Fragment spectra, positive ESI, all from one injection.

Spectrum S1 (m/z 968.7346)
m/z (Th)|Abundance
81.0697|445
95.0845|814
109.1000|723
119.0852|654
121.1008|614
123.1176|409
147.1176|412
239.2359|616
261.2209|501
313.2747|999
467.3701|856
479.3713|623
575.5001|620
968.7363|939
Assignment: Ion formula probably C55H102NO12+. This scan alone may not settle the call. (p = 0.71). Observed at 1104 s.
Annotated peaks: 968.7363 C55H102NO12+ precursor | 575.5001 C37H67O4+ | 479.3713 C29H51O5+ | 467.3701 C28H51O5+ | 261.2209 C18H29O+ | 239.2359 C16H31O+ | 119.0852 C9H11+ | 109.1000 C8H13+ | 95.0845 C7H11+ | 81.0697 C6H9+

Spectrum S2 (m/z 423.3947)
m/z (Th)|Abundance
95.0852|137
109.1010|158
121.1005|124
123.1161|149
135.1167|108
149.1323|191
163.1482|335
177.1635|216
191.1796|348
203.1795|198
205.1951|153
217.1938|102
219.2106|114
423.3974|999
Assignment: Ion formula probably C31H51+. (p = 0.80). Observed at 1106 s.
Annotated peaks: 423.3974 C31H51+ precursor | 219.2106 C16H27+ | 217.1938 C16H25+ | 205.1951 C15H25+ | 203.1795 C15H23+ | 191.1796 C14H23+ | 177.1635 C13H21+ | 163.1482 C12H19+ | 149.1323 C11H17+ | 123.1161 C9H15+ | 109.1010 C8H13+ | 95.0852 C7H11+

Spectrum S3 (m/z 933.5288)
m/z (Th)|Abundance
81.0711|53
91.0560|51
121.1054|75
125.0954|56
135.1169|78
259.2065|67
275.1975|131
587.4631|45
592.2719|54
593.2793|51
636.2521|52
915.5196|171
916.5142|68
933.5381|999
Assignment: Mass differences fit H2O to 915.5196. No confident formula. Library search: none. Observed at 1108 s.

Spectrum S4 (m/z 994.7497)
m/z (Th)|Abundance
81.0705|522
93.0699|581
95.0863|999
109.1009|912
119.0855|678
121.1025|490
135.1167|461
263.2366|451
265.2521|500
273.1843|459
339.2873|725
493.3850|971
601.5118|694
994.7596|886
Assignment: Ion formula probably C57H104NO12+. (p = 0.72). Observed at 1109 s.
Annotated peaks: 994.7596 C57H104NO12+ precursor | 493.3850 C30H53O5+ | 339.2873 C21H39O3+ | 273.1843 C18H25O2+ | 265.2521 C18H33O+ | 263.2366 C18H31O+ | 119.0855 C9H11+ | 109.1009 C8H13+ | 93.0699 C7H9+ | 81.0705 C6H9+

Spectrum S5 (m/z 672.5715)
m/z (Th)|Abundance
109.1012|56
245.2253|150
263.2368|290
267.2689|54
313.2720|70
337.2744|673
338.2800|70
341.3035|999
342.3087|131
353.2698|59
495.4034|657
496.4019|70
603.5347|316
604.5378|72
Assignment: Ion formula probably C39H78NO7+. Observed at 1109 s.
Annotated peaks: 341.3035 C21H41O3+ | 337.2744 C21H37O3+ | 313.2720 C19H37O3+ | 267.2689 C18H35O+ | 263.2368 C18H31O+ | 245.2253 C18H29+ | 109.1012 C8H13+

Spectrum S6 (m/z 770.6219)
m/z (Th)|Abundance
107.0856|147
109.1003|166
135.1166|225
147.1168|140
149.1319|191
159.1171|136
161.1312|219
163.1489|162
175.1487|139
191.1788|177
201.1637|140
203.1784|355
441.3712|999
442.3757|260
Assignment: Ion formula probably C48H84NO6+. This ion alone may not settle the call. (p = 0.50). Observed at 1110 s.
Annotated peaks: 441.3712 C30H49O2+ | 203.1784 C15H23+ | 201.1637 C15H21+ | 191.1788 C14H23+ | 149.1319 C11H17+ | 109.1003 C8H13+ | 107.0856 C8H11+

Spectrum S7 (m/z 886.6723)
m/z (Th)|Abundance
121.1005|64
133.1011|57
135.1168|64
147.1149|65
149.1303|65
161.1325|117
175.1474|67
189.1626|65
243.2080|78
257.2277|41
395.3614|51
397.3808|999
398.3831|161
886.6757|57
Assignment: No confident formula. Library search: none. Observed at 1113 s.

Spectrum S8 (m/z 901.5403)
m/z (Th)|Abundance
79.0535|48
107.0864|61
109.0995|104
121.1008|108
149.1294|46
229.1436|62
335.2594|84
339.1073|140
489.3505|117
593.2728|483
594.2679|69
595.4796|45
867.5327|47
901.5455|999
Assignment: Ion formula probably C55H73N4O7+. This scan alone may not settle the call. (p = 0.79). Observed at 1114 s.
Annotated peaks: 901.5455 C55H73N4O7+ precursor | 594.2679 C36H38N2O6+• | 593.2728 C35H37N4O5+ | 339.1073 C17H15N4O4+ | 335.2594 C24H33N+• | 79.0535 C6H7+

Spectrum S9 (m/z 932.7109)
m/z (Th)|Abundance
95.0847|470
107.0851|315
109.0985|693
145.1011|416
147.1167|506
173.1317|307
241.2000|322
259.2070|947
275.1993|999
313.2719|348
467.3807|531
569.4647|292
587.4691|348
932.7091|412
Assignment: By mass alone: 173.1317 C13H17+, 107.0851 C8H11+, 95.0847 C7H11+. No confident formula. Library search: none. Observed at 1114 s.

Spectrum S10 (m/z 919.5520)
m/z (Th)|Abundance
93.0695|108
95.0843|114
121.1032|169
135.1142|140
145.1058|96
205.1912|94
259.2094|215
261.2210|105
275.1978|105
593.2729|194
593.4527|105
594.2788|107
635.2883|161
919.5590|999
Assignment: By mass alone: 93.0695 C7H9+. No confident formula. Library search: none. Observed at 1115 s.

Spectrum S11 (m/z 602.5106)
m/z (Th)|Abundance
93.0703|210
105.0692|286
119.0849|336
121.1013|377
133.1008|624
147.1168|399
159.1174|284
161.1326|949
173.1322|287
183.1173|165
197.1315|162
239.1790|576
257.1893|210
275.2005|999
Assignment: Tentatively CCC=CCC=CCC=CCC=CCC=CCCCC(=O)OC(CCCCCCCCC)CCCCCCCC(=O)O or a related isomer (C38H64O4, [M+NH4]+). (p = 0.50). Observed at 1117 s.
Annotated peaks: 275.2005 C18H27O2+ | 257.1893 C18H25O+ | 239.1790 C18H23+ | 197.1315 C15H17+ | 183.1173 C14H15+ | 173.1322 C13H17+ | 119.0849 C9H11+ | 105.0692 C8H9+ | 93.0703 C7H9+

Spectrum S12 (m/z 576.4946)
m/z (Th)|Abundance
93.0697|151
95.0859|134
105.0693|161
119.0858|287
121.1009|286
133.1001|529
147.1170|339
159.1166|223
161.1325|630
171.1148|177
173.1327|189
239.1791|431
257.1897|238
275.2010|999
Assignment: Ion formula probably C36H66NO4+. (p = 0.57). Observed at 1117 s.
Annotated peaks: 275.2010 C18H27O2+ | 257.1897 C18H25O+ | 239.1791 C18H23+ | 173.1327 C13H17+ | 119.0858 C9H11+ | 105.0693 C8H9+ | 95.0859 C7H11+ | 93.0697 C7H9+

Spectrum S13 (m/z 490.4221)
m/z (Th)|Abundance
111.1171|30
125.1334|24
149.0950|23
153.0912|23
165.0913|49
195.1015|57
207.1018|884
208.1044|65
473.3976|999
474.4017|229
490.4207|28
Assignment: Likely alpha-TOCHOPHERYL ACETATE, CC(=O)Oc1c(C)c(C)c2c(c1C)CCC(C)(CCCC(C)CCCC(C)CCCC(C)C)O2 or a close isomer (C31H52O3, [M+NH4]+). (p = 0.77). Observed at 1119 s.
Annotated peaks: 490.4207 C31H56NO3+ precursor | 473.3976 C31H53O3+ (NH3 lost) | 207.1018 C12H15O3+ | 195.1015 C11H15O3+ | 165.0913 C10H13O2+
Ranked candidates for C31H52O3 [M+NH4]+: alpha-TOCHOPHERYL ACETATE, CC(=O)Oc1c(C)c(C)c2c(c1C)CCC(C)(CCCC(C)CCCC(C)CCCC(C)C)O2 77% | none of these 23%

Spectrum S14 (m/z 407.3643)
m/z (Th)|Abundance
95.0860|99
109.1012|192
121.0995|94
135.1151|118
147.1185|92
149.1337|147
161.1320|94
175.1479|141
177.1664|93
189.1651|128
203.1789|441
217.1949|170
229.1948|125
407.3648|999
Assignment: Likely formula C30H50O2 ([M+H-2H2O]+, ion C30H47+). This scan alone may not settle the call. (p = 0.73). Observed at 1124 s.
Annotated peaks: 407.3648 C30H47+ precursor | 229.1948 C17H25+ (C13H22 lost) | 217.1949 C16H25+ (C14H22 lost) | 203.1789 C15H23+ | 175.1479 C13H19+ | 109.1012 C8H13+ | 95.0860 C7H11+

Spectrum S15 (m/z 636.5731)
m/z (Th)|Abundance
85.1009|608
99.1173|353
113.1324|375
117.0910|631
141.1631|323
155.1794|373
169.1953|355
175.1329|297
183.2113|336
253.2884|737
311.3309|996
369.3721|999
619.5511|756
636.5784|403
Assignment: Likely formula C36H74O7 ([M+NH4]+, ion C36H78NO7+). (p = 0.83). Observed at 1124 s.
Annotated peaks: 636.5784 C36H78NO7+ precursor | 619.5511 C36H75O7+ (NH3 lost) | 311.3309 C21H43O+ | 253.2884 C18H37+ | 183.2113 C13H27+ | 175.1329 C9H19O3+ | 169.1953 C12H25+ | 155.1794 C11H23+ | 141.1631 C10H21+ | 117.0910 C6H13O2+ | 113.1324 C8H17+ | 99.1173 C7H15+ | 85.1009 C6H13+
Ranked candidates for C36H74O7 [M+NH4]+: CCCCCCCCCCCCCCCCCCOCC(C)OCC(C)OCC(C)OCC(C)OCC(C)OCC(C)O (in silico) 21% | none of these 79%

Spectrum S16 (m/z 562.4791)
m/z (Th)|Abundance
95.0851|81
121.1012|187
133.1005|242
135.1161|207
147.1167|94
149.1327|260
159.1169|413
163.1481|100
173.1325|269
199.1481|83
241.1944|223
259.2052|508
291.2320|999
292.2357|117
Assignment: Tentatively CCC=CCC=CCC=CCC=CCCCCC(=O)OC(CCCCCCCCC)CCCCCCC(=O)O or a related isomer (C35H60O4, [M+NH4]+). (p = 0.50). Observed at 1125 s.
Annotated peaks: 291.2320 C19H31O2+ | 259.2052 C18H27O+ | 241.1944 C18H25+ | 199.1481 C15H19+ | 173.1325 C13H17+ | 163.1481 C12H19+ | 149.1327 C11H17+ | 95.0851 C7H11+

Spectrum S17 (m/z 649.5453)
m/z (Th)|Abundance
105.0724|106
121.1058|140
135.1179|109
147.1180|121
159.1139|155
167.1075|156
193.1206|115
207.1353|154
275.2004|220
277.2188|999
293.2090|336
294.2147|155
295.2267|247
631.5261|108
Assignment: No confident formula. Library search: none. Observed at 1133 s.

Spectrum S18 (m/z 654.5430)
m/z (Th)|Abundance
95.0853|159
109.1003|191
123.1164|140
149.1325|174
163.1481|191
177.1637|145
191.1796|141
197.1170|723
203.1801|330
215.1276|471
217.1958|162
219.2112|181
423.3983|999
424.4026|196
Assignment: Likely formula C42H68O4 ([M+NH4]+, ion C42H72NO4+). (p = 0.85). Observed at 1133 s.
Annotated peaks: 423.3983 C31H51+ | 219.2112 C16H27+ | 217.1958 C16H25+ | 215.1276 C11H19O4+ | 197.1170 C11H17O3+ | 191.1796 C14H23+ | 177.1637 C13H21+ | 163.1481 C12H19+ | 149.1325 C11H17+ | 123.1164 C9H15+ | 109.1003 C8H13+ | 95.0853 C7H11+

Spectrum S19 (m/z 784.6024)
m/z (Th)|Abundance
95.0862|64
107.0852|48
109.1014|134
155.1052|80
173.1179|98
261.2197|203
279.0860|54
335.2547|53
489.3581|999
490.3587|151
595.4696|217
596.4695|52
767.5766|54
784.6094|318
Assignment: Ion formula probably C48H82NO7+. Observed at 1135 s.
Annotated peaks: 784.6094 C48H82NO7+ precursor | 767.5766 C48H79O7+ (NH3 lost) | 595.4696 C39H63O4+ (C9H19NO3 lost) | 489.3581 C30H49O5+ | 279.0860 C14H15O6+ | 261.2197 C18H29O+ | 109.1014 C8H13+ | 107.0852 C8H11+ | 95.0862 C7H11+

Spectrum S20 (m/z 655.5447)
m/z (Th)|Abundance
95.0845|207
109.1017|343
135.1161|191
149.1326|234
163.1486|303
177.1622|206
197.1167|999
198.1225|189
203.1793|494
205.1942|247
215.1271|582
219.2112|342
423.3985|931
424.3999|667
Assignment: Likely formula C42H68O4 ([M+NH4]+, ion C42H72NO4+). What was isolated is the M+1 isotope of that ion. (p = 0.77). Observed at 1135 s.

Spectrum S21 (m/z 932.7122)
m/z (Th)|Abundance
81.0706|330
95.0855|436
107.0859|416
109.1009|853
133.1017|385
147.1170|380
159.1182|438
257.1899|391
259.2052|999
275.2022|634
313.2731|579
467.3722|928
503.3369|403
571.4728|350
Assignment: By mass alone: 109.1009 C8H13+, 107.0859 C8H11+, 95.0855 C7H11+, 81.0706 C6H9+. No confident formula. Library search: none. Observed at 1139 s.

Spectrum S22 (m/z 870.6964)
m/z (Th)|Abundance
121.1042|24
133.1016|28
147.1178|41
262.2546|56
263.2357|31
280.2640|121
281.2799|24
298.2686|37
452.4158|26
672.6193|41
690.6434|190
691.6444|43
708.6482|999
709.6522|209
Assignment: Likely formula C50H95NO10 ([M+H]+, ion C50H96NO10+). (p = 0.75). Observed at 1140 s.
Annotated peaks: 708.6482 C44H86NO5+ (C6H10O5 lost) | 280.2640 C18H34NO+

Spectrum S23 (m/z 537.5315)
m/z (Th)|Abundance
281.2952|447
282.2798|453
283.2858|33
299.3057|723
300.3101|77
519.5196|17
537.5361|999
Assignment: Tentatively N-[2-(hexadecanoylamino)ethyl]hexadecanamide, CCCCCCCCCCCCCCCC(=O)NCCNC(=O)CCCCCCCCCCCCCCC or a related isomer (C34H68N2O2, [M+H]+). Class: Fatty Acyls. (p = 0.67). Observed at 1141 s.
Annotated peaks: 537.5361 C34H69N2O2+ precursor | 299.3057 C18H39N2O+ | 282.2798 C18H36NO+ | 281.2952 C18H37N2+
Ranked candidates for C34H68N2O2 [M+H]+: N-[2-(hexadecanoylamino)ethyl]hexadecanamide, CCCCCCCCCCCCCCCC(=O)NCCNC(=O)CCCCCCCCCCCCCCC 67% | none of these 33%

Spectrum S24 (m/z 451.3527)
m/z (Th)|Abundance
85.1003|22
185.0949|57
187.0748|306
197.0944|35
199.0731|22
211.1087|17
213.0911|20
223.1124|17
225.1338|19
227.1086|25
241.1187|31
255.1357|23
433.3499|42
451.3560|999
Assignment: Tentatively Phylloquinone, CC(=CCC1=C(C)C(=O)c2ccccc2C1=O)CCCC(C)CCCC(C)CCCC(C)C or a related isomer (C31H46O2, [M+H]+). (p = 0.59). Observed at 1141 s.
Annotated peaks: 451.3560 C31H47O2+ precursor | 255.1357 C17H19O2+ (C14H28 lost) | 223.1124 C16H15O+ | 213.0911 C14H13O2+ | 197.0944 C14H13O+ | 187.0748 C12H11O2+ | 185.0949 C13H13O+ | 85.1003 C6H13+
Ranked candidates: Phylloquinone, CC(=CCC1=C(C)C(=O)c2ccccc2C1=O)CCCC(C)CCCC(C)CCCC(C)C as [M+H]+ 23% | Cc1c2c(c3ccccc3c1O)OC(C)(CCCC(C)CCCC(C)CCCC(C)C)C=C2 as [M+H]+ 12% | 2-Hydroxy-vitamin K, CC(=CCC1C(=O)c2ccccc2C(=O)C1(C)O)CCCC(C)CCCC(C)CCCC(C)C as [M+H-H2O]+ 4% | 3-hydroxy-2-methyl-3-phytyl-2,3-dihydro-1,4-naphthoquinone, CC(=CCC1(O)C(=O)c2ccccc2C(=O)C1C)CCCC(C)CCCC(C)CCCC(C)C as [M+H-H2O]+ 3% | none of these 58%

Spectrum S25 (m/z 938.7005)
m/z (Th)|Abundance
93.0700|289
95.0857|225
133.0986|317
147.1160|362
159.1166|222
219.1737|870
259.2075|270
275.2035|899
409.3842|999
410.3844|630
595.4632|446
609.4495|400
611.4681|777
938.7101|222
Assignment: Ion formula probably C57H96NO9+. This scan alone may not settle the call. (p = 0.90). Observed at 1145 s.
Annotated peaks: 938.7101 C57H96NO9+ precursor | 611.4681 C39H63O5+ | 609.4495 C39H61O5+ | 409.3842 C30H49+ | 219.1737 C15H23O+ | 95.0857 C7H11+ | 93.0700 C7H9+

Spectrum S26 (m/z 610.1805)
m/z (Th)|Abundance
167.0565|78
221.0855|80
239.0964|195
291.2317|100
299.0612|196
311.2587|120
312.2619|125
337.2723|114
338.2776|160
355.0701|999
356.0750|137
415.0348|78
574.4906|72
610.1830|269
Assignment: Likely siloxane background ion. This scan alone may not settle the call. (p = 0.93). Observed at 1147 s.

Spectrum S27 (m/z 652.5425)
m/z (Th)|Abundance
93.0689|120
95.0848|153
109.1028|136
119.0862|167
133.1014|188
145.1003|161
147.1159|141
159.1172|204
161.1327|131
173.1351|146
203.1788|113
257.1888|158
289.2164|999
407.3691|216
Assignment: Ion formula probably C39H74NO6+. This scan alone may not settle the call. (p = 0.69). Observed at 1148 s.
Annotated peaks: 289.2164 C19H29O2+ | 257.1888 C18H25O+ | 203.1788 C15H23+ | 119.0862 C9H11+ | 95.0848 C7H11+ | 93.0689 C7H9+

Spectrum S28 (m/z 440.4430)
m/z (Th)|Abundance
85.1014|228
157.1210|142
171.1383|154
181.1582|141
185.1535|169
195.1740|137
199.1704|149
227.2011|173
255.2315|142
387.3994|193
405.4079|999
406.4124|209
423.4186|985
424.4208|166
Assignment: Probably FA 28:1, C28H54O2, as [M+NH4]+. (p = 0.82). Observed at 1152 s.
Annotated peaks: 423.4186 C28H55O2+ (NH3 lost) | 405.4079 C28H53O+ (H2O + NH3 lost) | 387.3994 C28H51+ (2 H2O + NH3 lost) | 255.2315 C16H31O2+ (C12H27N lost) | 227.2011 C14H27O2+ | 195.1740 C13H23O+ | 185.1535 C11H21O2+ | 181.1582 C12H21O+ | 171.1383 C10H19O2+ | 157.1210 C9H17O2+ | 85.1014 C6H13+

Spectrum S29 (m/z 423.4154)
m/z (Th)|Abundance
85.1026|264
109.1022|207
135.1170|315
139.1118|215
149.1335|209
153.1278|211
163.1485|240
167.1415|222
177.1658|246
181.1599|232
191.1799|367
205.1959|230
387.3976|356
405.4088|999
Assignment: Ion formula probably C28H55O2+. (p = 0.70). Observed at 1154 s.
Annotated peaks: 405.4088 C28H53O+ (H2O lost) | 387.3976 C28H51+ (2 H2O lost) | 191.1799 C14H23+ | 167.1415 C11H19O+ | 163.1485 C12H19+ | 153.1278 C10H17O+ | 139.1118 C9H15O+

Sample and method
Source given for the study: eudicotyledons
Acquired on: Maxis II q-TOF
Preparation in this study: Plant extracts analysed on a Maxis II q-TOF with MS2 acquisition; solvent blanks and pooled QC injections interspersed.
Project: Various plant parts
